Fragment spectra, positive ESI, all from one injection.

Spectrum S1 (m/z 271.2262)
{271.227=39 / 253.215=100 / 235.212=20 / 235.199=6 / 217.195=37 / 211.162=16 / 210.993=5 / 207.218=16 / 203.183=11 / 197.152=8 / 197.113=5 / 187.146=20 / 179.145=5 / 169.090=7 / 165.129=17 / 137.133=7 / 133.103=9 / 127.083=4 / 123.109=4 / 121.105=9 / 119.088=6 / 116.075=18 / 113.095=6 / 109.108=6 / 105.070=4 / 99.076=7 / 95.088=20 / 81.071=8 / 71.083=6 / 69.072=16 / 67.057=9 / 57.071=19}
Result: Composition C16H31O3+; not identified further. tR 0.8 min.

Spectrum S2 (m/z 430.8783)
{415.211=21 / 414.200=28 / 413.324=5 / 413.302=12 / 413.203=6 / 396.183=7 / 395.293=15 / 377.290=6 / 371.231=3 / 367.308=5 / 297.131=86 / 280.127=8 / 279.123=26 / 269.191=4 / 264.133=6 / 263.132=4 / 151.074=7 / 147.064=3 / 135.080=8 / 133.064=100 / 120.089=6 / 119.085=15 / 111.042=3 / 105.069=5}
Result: Small ions: 135.080 C9H11O+, 119.085 C9H11+, 105.069 C8H9+. No formula scored well. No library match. tR 0.7 min.

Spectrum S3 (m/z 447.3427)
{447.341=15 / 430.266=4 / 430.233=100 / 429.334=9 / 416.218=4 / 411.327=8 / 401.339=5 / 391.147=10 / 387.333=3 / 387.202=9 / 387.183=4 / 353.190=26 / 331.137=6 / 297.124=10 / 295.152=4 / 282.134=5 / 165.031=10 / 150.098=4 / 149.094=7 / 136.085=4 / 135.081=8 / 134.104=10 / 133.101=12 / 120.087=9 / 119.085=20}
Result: Small ions: 135.081 C9H11O+, 133.101 C10H13+, 119.085 C9H11+. No formula scored well. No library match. tR 0.8 min.

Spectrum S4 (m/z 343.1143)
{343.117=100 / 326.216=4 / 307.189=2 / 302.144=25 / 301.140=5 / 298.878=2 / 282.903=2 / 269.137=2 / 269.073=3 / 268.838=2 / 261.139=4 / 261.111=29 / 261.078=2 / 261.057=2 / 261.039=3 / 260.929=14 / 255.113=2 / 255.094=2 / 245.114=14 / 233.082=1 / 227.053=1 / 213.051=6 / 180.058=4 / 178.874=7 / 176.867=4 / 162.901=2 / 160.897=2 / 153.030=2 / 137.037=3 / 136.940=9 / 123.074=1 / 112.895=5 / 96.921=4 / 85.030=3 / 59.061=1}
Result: Tentative composition C17H20NaO6+. tR 0.5 min.

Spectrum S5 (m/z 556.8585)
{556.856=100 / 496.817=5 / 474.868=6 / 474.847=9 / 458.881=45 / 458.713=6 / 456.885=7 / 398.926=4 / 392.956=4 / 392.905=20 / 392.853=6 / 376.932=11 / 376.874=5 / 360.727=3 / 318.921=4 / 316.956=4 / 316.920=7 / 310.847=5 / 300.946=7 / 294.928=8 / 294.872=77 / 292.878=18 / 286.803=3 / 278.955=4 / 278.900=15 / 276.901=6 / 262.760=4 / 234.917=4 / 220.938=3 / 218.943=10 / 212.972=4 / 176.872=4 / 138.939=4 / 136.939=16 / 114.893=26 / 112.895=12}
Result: Likely inorganic or metal-containing ion. Estimated probability 0.80. tR 0.4 min.

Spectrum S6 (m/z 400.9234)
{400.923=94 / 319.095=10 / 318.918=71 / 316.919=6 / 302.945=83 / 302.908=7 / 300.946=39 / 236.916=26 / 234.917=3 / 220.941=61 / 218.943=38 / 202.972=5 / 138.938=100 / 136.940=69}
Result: Likely inorganic or metal-containing ion. Estimated probability 0.80. tR 0.4 min.

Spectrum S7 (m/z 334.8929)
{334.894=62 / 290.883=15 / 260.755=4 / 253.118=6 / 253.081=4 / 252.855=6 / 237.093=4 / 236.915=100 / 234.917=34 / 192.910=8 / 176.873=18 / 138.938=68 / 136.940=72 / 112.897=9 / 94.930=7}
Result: Likely inorganic or metal-containing ion. Estimated probability 0.80. tR 0.5 min.

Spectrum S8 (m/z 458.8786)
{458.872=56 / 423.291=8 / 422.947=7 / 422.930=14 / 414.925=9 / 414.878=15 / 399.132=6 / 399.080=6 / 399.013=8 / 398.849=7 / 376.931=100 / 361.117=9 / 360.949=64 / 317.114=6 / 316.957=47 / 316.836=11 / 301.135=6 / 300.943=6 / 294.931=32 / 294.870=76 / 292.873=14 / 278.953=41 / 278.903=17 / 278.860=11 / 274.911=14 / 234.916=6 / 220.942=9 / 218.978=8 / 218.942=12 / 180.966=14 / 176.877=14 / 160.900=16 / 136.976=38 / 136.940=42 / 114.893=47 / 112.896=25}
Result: Likely inorganic or metal-containing ion. Estimated probability 0.80. tR 0.5 min.

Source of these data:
Source: Homo sapiens
Study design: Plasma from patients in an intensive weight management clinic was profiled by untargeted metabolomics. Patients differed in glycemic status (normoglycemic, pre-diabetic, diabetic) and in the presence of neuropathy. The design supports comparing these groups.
Method: reversed-phase LC-MS QTOF positive mode
Clinical group: Diabetic
Neuropathy: Neuropathy
Material: plasma
Project: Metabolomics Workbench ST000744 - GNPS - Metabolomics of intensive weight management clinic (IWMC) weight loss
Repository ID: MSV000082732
